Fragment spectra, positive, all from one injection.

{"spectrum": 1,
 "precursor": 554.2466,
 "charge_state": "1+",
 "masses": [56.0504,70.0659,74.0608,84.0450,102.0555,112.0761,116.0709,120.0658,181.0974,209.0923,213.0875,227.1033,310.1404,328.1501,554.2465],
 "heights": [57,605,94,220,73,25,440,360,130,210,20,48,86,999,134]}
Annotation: Likely formula C24H35N5O10 ([M+H]+, ion C24H36N5O10+). Class: Polypeptides. Confidence 0.82. RT = 416 s.
Peak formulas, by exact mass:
  56.0504 = C3H6N+
  70.0659 = C4H8N+
  74.0608 = C3H8NO+
  84.0450 = C4H6NO+
  102.0555 = C4H8NO2+
  116.0709 = C5H10NO2+
  120.0658 = C4H10NO3+
  181.0974 = C9H13N2O2+
  209.0923 = C10H13N2O3+
  227.1033 = C10H15N2O4+
  310.1404 = C14H20N3O5+
  328.1501 = C14H22N3O6+
  554.2465 = C24H36N5O10+ precursor
Candidates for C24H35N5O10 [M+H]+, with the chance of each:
  CC(O)C(NC(=O)C(CCC(=O)O)NC(=O)C1CCCN1C(=O)C1CCC(=O)N1)C(=O)N1CCCC1C(=O)O (in silico) (0.11)
  none of these (0.89)

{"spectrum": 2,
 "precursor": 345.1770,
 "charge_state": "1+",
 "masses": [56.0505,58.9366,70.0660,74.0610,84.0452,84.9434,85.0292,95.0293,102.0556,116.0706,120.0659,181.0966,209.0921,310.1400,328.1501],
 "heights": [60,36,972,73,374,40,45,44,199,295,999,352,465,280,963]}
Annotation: Likely formula C14H21N3O6 ([M+NH4]+, ion C14H25N4O6+). Confidence 0.78. RT = 416 s.
Peak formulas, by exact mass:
  56.0505 = C3H6N+
  70.0660 = C4H8N+
  74.0610 = C3H8NO+
  84.0452 = C4H6NO+
  85.0292 = C4H5O2+
  102.0556 = C4H8NO2+
  116.0706 = C5H10NO2+
  120.0659 = C4H10NO3+
  181.0966 = C9H13N2O2+
  209.0921 = C10H13N2O3+
  310.1400 = C14H20N3O5+ (H2O + NH3 lost)
  328.1501 = C14H22N3O6+ (NH3 lost)
Candidates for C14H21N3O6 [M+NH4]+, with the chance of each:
  CC(O)C(NC(=O)C1CCCN1C(=O)C1CCC(=O)N1)C(=O)O (in silico) (0.07)
  CC(O)C(NC(=O)C1CCC(=O)N1)C(=O)N1CCCC1C(=O)O (in silico) (0.05)
  none of these (0.88)

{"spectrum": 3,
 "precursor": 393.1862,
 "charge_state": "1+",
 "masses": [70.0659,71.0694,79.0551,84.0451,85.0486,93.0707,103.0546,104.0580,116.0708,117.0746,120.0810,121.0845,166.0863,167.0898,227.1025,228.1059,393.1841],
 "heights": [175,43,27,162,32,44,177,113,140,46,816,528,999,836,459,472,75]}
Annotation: Small ions: 120.0810 C8H10N+, 116.0708 C5H10NO2+, 103.0546 C8H7+, 84.0451 C4H6NO+, 70.0659 C4H8N+. RT = 419 s

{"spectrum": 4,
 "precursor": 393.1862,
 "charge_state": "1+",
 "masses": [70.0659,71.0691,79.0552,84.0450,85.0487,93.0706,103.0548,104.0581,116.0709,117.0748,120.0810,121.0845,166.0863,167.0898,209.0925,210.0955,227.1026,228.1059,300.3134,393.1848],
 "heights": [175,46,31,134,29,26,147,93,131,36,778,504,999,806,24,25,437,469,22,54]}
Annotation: Small ions: 120.0810 C8H10N+, 116.0709 C5H10NO2+, 103.0548 C8H7+, 84.0450 C4H6NO+, 70.0659 C4H8N+. RT = 419 s

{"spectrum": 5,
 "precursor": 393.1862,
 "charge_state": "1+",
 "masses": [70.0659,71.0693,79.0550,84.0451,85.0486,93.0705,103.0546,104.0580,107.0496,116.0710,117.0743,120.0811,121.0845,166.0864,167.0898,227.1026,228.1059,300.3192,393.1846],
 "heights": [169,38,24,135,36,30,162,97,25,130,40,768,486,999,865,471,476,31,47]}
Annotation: Small ions: 120.0811 C8H10N+, 116.0710 C5H10NO2+, 103.0546 C8H7+, 84.0451 C4H6NO+, 70.0659 C4H8N+. RT = 419 s

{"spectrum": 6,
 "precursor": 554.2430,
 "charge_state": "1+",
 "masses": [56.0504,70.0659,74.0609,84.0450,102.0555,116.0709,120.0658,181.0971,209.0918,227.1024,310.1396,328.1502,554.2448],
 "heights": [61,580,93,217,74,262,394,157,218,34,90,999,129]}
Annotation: Likely formula C24H35N5O10 ([M+H]+, ion C24H36N5O10+). Class: Polypeptides. Confidence 0.82. RT = 421 s.
Peak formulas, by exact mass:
  56.0504 = C3H6N+
  70.0659 = C4H8N+
  74.0609 = C3H8NO+
  84.0450 = C4H6NO+
  102.0555 = C4H8NO2+
  116.0709 = C5H10NO2+
  120.0658 = C4H10NO3+
  181.0971 = C9H13N2O2+
  209.0918 = C10H13N2O3+
  310.1396 = C14H20N3O5+
  328.1502 = C14H22N3O6+
  554.2448 = C24H36N5O10+ precursor
Candidates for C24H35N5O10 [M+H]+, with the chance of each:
  CC(O)C(NC(=O)C(CCC(=O)O)NC(=O)C1CCCN1C(=O)C1CCC(=O)N1)C(=O)N1CCCC1C(=O)O (in silico) (0.11)
  none of these (0.89)

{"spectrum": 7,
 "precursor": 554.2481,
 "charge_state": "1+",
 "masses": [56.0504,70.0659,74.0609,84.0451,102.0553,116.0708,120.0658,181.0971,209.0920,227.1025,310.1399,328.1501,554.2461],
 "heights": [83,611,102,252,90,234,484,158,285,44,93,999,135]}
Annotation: Likely formula C24H35N5O10 ([M+H]+, ion C24H36N5O10+). Class: Polypeptides. Confidence 0.82. RT = 422 s.
Peak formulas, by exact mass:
  56.0504 = C3H6N+
  70.0659 = C4H8N+
  74.0609 = C3H8NO+
  84.0451 = C4H6NO+
  102.0553 = C4H8NO2+
  116.0708 = C5H10NO2+
  120.0658 = C4H10NO3+
  181.0971 = C9H13N2O2+
  209.0920 = C10H13N2O3+
  227.1025 = C10H15N2O4+
  310.1399 = C14H20N3O5+
  328.1501 = C14H22N3O6+
  554.2461 = C24H36N5O10+ precursor
Candidates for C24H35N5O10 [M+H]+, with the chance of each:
  CC(O)C(NC(=O)C(CCC(=O)O)NC(=O)C1CCCN1C(=O)C1CCC(=O)N1)C(=O)N1CCCC1C(=O)O (in silico) (0.11)
  none of these (0.89)

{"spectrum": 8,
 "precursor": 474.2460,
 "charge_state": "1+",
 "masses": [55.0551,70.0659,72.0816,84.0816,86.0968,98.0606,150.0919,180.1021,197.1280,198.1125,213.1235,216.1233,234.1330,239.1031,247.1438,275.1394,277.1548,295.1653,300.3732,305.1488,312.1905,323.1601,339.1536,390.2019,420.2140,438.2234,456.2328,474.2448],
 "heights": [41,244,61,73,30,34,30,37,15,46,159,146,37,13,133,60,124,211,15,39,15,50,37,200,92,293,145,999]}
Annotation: Likely formula C21H35N3O9 ([M+H]+, ion C21H36N3O9+). Confidence 0.86. RT = 429 s.
Peak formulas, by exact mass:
  55.0551 = C4H7+
  70.0659 = C4H8N+
  72.0816 = C4H10N+
  84.0816 = C5H10N+
  86.0968 = C5H12N+
  98.0606 = C5H8NO+
  150.0919 = C9H12NO+
  180.1021 = C10H14NO2+
  197.1280 = C10H17N2O2+
  198.1125 = C10H16NO3+
  213.1235 = C10H17N2O3+
  216.1233 = C10H18NO4+
  234.1330 = C10H20NO5+
  239.1031 = C11H15N2O4+
  247.1438 = C14H19N2O2+
  277.1548 = C15H21N2O3+
  295.1653 = C15H23N2O4+
  323.1601 = C16H23N2O5+
  390.2019 = C20H28N3O5+ (CH8O4 lost)
  420.2140 = C21H30N3O6+ (3 H2O lost)
  438.2234 = C21H32N3O7+ (2 H2O lost)
  474.2448 = C21H36N3O9+ precursor
Candidates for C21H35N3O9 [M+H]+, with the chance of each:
  CC(C)C(NCC(=O)C(O)C(O)C(O)CO)C(=O)N1CCCC1C(=O)N1CCCC1C(=O)O (in silico) (0.21)
  none of these (0.79)

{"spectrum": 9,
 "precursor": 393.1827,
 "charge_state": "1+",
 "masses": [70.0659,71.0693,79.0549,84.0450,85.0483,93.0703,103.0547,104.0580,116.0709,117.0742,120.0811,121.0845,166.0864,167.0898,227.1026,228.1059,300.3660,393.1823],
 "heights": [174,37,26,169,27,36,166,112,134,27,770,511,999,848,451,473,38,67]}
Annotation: Small ions: 120.0811 C8H10N+, 116.0709 C5H10NO2+, 103.0547 C8H7+, 84.0450 C4H6NO+, 70.0659 C4H8N+. RT = 429 s

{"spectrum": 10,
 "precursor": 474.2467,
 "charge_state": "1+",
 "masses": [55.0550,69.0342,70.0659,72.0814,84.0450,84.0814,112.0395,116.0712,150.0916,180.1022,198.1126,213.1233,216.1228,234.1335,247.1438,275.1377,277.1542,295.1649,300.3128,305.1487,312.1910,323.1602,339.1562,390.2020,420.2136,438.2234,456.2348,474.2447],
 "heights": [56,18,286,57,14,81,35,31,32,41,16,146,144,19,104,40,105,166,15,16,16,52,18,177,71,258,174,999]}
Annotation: Likely formula C21H35N3O9 ([M+H]+, ion C21H36N3O9+). Confidence 0.86. RT = 431 s.
Peak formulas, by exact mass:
  55.0550 = C4H7+
  69.0342 = C4H5O+
  70.0659 = C4H8N+
  72.0814 = C4H10N+
  84.0450 = C4H6NO+
  84.0814 = C5H10N+
  112.0395 = C5H6NO2+
  116.0712 = C5H10NO2+
  150.0916 = C9H12NO+
  180.1022 = C10H14NO2+
  198.1126 = C10H16NO3+
  213.1233 = C10H17N2O3+
  216.1228 = C10H18NO4+
  234.1335 = C10H20NO5+
  247.1438 = C14H19N2O2+
  277.1542 = C15H21N2O3+
  295.1649 = C15H23N2O4+
  312.1910 = C15H26N3O4+
  323.1602 = C16H23N2O5+
  339.1562 = C16H23N2O6+
  390.2020 = C20H28N3O5+ (CH8O4 lost)
  420.2136 = C21H30N3O6+ (3 H2O lost)
  438.2234 = C21H32N3O7+ (2 H2O lost)
  456.2348 = C21H34N3O8+ (H2O lost)
  474.2447 = C21H36N3O9+ precursor
Candidates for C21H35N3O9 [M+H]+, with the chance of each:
  CC(C)C(NCC(=O)C(O)C(O)C(O)CO)C(=O)N1CCCC1C(=O)N1CCCC1C(=O)O (in silico) (0.21)
  none of these (0.79)

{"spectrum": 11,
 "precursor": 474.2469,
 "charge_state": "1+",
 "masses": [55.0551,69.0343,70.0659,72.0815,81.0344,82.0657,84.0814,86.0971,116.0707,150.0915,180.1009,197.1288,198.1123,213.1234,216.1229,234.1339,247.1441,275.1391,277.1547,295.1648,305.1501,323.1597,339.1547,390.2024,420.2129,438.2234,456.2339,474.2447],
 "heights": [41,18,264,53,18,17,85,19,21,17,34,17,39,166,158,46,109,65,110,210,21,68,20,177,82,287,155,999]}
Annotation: Likely formula C21H35N3O9 ([M+H]+, ion C21H36N3O9+). Confidence 0.86. RT = 432 s.
Peak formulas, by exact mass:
  55.0551 = C4H7+
  69.0343 = C4H5O+
  70.0659 = C4H8N+
  72.0815 = C4H10N+
  81.0344 = C5H5O+
  82.0657 = C5H8N+
  84.0814 = C5H10N+
  86.0971 = C5H12N+
  116.0707 = C5H10NO2+
  150.0915 = C9H12NO+
  197.1288 = C10H17N2O2+
  198.1123 = C10H16NO3+
  213.1234 = C10H17N2O3+
  216.1229 = C10H18NO4+
  234.1339 = C10H20NO5+
  247.1441 = C14H19N2O2+
  277.1547 = C15H21N2O3+
  295.1648 = C15H23N2O4+
  323.1597 = C16H23N2O5+
  339.1547 = C16H23N2O6+
  390.2024 = C20H28N3O5+ (CH8O4 lost)
  420.2129 = C21H30N3O6+ (3 H2O lost)
  438.2234 = C21H32N3O7+ (2 H2O lost)
  456.2339 = C21H34N3O8+ (H2O lost)
  474.2447 = C21H36N3O9+ precursor
Candidates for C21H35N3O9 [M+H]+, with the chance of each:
  CC(C)C(NCC(=O)C(O)C(O)C(O)CO)C(=O)N1CCCC1C(=O)N1CCCC1C(=O)O (in silico) (0.21)
  none of these (0.79)

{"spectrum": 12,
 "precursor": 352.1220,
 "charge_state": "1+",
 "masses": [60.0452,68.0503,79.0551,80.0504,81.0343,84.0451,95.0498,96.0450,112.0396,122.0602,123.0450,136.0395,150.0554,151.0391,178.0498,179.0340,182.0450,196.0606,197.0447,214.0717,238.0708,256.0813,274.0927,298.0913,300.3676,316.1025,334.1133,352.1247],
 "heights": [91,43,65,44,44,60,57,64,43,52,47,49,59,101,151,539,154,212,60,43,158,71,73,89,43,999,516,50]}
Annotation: Tentatively N-Acetyl-9-O-acetylneuraminic acid, CC(=O)NC1C(O)CC(O)(C(=O)O)OC1C(O)C(O)COC(C)=O or a related isomer (C13H21NO10, [M+H]+). Class: Organooxygen compounds. Confidence 0.51. RT = 434 s.
Peak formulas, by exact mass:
  60.0452 = C2H6NO+
  68.0503 = C4H6N+
  79.0551 = C6H7+
  80.0504 = C5H6N+
  81.0343 = C5H5O+
  84.0451 = C4H6NO+
  95.0498 = C6H7O+
  96.0450 = C5H6NO+
  112.0396 = C5H6NO2+
  122.0602 = C7H8NO+
  123.0450 = C7H7O2+
  136.0395 = C7H6NO2+
  150.0554 = C8H8NO2+
  151.0391 = C8H7O3+
  178.0498 = C9H8NO3+
  179.0340 = C9H7O4+
  182.0450 = C8H8NO4+
  214.0717 = C9H12NO5+
  238.0708 = C11H12NO5+
  256.0813 = C11H14NO6+ (C2H8O4 lost)
  274.0927 = C11H16NO7+ (C2H6O3 lost)
  298.0913 = C13H16NO7+ (3 H2O lost)
  316.1025 = C13H18NO8+ (2 H2O lost)
  334.1133 = C13H20NO9+ (H2O lost)
  352.1247 = C13H22NO10+ precursor
Candidates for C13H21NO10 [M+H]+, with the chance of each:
  N-Acetyl-9-O-acetylneuraminic acid, CC(=O)NC1C(O)CC(O)(C(=O)O)OC1C(O)C(O)COC(C)=O (0.38)
  7-O-Acetyl-N-acetylneuraminic acid, CC(=O)NC1C(O)CC(O)(C(=O)O)OC1C(OC(C)=O)C(O)CO (0.07)
  CC(=O)OCC(O)C(O)C1OC(O)(C(=O)O)CC(O)(C(C)=O)C1N (0.04)
  CC(=O)NC1C(OC(C)=O)CC(O)(C(=O)O)OC1C(O)C(O)CO (0.04)
  none of these (0.47)

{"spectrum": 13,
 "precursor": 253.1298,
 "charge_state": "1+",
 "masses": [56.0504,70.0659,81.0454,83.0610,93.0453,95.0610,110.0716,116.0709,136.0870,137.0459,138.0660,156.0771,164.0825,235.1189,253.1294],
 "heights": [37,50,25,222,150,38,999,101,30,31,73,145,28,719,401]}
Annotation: Tentatively Histidylproline, NC(Cc1c[nH]cn1)C(=O)N1CCCC1C(=O)O or a related isomer (C11H16N4O3, [M+H]+). Class: Carboxylic acids and derivatives. Confidence 0.54. RT = 434 s.
Peak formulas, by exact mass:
  70.0659 = C4H8N+
  83.0610 = C4H7N2+
  93.0453 = C5H5N2+
  110.0716 = C5H8N3+
  116.0709 = C5H10NO2+
  138.0660 = C6H8N3O+
  156.0771 = C6H10N3O2+ (C5H7NO lost)
  235.1189 = C11H15N4O2+ (H2O lost)
  253.1294 = C11H17N4O3+ precursor
Candidates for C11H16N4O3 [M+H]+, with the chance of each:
  Histidylproline, NC(Cc1c[nH]cn1)C(=O)N1CCCC1C(=O)O (0.54)
  Pro-His, O=C(O)C(Cc1cnc[nH]1)NC(=O)C1CCCN1 (0.03)
  none of these (0.43)

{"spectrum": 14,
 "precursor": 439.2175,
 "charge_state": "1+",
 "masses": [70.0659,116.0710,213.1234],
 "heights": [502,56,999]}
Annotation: Likely formula C20H30N4O7 ([M+H]+, ion C20H31N4O7+). Confidence 0.84. RT = 437 s.
Peak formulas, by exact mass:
  70.0659 = C4H8N+
  116.0710 = C5H10NO2+
  213.1234 = C10H17N2O3+
Candidates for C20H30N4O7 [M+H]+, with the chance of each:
  O=C(O)CCC(NC(=O)C1CCCN1)C(=O)N1CCCC1C(=O)N1CCCC1C(=O)O (in silico) (0.11)
  NC(CCC(=O)O)C(=O)N1CCCC1C(=O)N1CCCC1C(=O)N1CCCC1C(=O)O (in silico) (0.08)
  none of these (0.81)

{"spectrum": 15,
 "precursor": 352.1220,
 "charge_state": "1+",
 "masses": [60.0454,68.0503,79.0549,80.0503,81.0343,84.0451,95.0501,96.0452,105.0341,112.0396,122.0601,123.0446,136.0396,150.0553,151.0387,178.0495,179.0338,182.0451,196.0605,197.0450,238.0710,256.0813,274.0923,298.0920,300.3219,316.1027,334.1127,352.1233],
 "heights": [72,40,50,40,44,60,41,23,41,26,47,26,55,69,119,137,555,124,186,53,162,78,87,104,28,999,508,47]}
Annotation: Tentatively N-Acetyl-9-O-acetylneuraminic acid, CC(=O)NC1C(O)CC(O)(C(=O)O)OC1C(O)C(O)COC(C)=O or a related isomer (C13H21NO10, [M+H]+). Class: Organooxygen compounds. Confidence 0.51. RT = 439 s.
Peak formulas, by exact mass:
  60.0454 = C2H6NO+
  79.0549 = C6H7+
  81.0343 = C5H5O+
  84.0451 = C4H6NO+
  95.0501 = C6H7O+
  105.0341 = C7H5O+
  122.0601 = C7H8NO+
  136.0396 = C7H6NO2+
  150.0553 = C8H8NO2+
  151.0387 = C8H7O3+
  178.0495 = C9H8NO3+
  179.0338 = C9H7O4+
  182.0451 = C8H8NO4+
  238.0710 = C11H12NO5+
  256.0813 = C11H14NO6+ (C2H8O4 lost)
  274.0923 = C11H16NO7+ (C2H6O3 lost)
  298.0920 = C13H16NO7+ (3 H2O lost)
  316.1027 = C13H18NO8+ (2 H2O lost)
  334.1127 = C13H20NO9+ (H2O lost)
  352.1233 = C13H22NO10+ precursor
Candidates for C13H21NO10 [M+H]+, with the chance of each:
  N-Acetyl-9-O-acetylneuraminic acid, CC(=O)NC1C(O)CC(O)(C(=O)O)OC1C(O)C(O)COC(C)=O (0.38)
  7-O-Acetyl-N-acetylneuraminic acid, CC(=O)NC1C(O)CC(O)(C(=O)O)OC1C(OC(C)=O)C(O)CO (0.07)
  CC(=O)OCC(O)C(O)C1OC(O)(C(=O)O)CC(O)(C(C)=O)C1N (0.04)
  CC(=O)NC1C(OC(C)=O)CC(O)(C(=O)O)OC1C(O)C(O)CO (0.04)
  none of these (0.47)

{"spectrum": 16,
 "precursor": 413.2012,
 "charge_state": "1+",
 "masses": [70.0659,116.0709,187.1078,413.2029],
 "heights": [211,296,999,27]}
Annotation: Small ions: 116.0709 C5H10NO2+, 70.0659 C4H8N+. RT = 440 s

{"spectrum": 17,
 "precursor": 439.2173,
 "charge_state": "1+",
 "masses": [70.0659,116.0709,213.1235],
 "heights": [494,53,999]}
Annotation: Likely formula C20H30N4O7 ([M+H]+, ion C20H31N4O7+). Confidence 0.84. RT = 442 s.
Peak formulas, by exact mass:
  70.0659 = C4H8N+
  116.0709 = C5H10NO2+
  213.1235 = C10H17N2O3+
Candidates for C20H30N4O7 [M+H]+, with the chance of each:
  O=C(O)CCC(NC(=O)C1CCCN1)C(=O)N1CCCC1C(=O)N1CCCC1C(=O)O (in silico) (0.11)
  NC(CCC(=O)O)C(=O)N1CCCC1C(=O)N1CCCC1C(=O)N1CCCC1C(=O)O (in silico) (0.08)
  none of these (0.81)

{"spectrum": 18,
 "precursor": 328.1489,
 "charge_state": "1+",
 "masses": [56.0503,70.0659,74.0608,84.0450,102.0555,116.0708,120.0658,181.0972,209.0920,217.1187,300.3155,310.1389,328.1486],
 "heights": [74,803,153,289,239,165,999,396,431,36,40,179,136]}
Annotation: Likely formula C14H21N3O6 ([M+H]+, ion C14H22N3O6+). Confidence 0.75. RT = 444 s.
Peak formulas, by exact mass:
  56.0503 = C3H6N+
  70.0659 = C4H8N+
  74.0608 = C3H8NO+
  84.0450 = C4H6NO+
  102.0555 = C4H8NO2+
  116.0708 = C5H10NO2+
  120.0658 = C4H10NO3+
  181.0972 = C9H13N2O2+
  209.0920 = C10H13N2O3+
  328.1486 = C14H22N3O6+ precursor

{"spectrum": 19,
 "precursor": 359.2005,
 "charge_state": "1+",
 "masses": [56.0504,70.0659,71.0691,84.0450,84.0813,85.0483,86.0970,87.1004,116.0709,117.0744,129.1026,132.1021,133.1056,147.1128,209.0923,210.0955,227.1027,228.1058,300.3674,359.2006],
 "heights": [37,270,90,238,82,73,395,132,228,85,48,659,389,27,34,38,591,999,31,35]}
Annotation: Likely formula C16H27N3O6 ([M+H]+, ion C16H28N3O6+). Class: Carboxylic acids and derivatives. The selected precursor is its M+1 isotope peak. Confidence 0.89. RT = 448 s

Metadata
Source: Homo sapiens
Instrument: Thermo Q Exactive HF hybrid Orbitrap
Run details: material: feces; clinical group: peanut allergic; time: infancy; chromatography: HILIC; SeQuant ZIC-pHILIC (150 x 2.1 mm,5um); allergic infant: Allergic infant
Dataset: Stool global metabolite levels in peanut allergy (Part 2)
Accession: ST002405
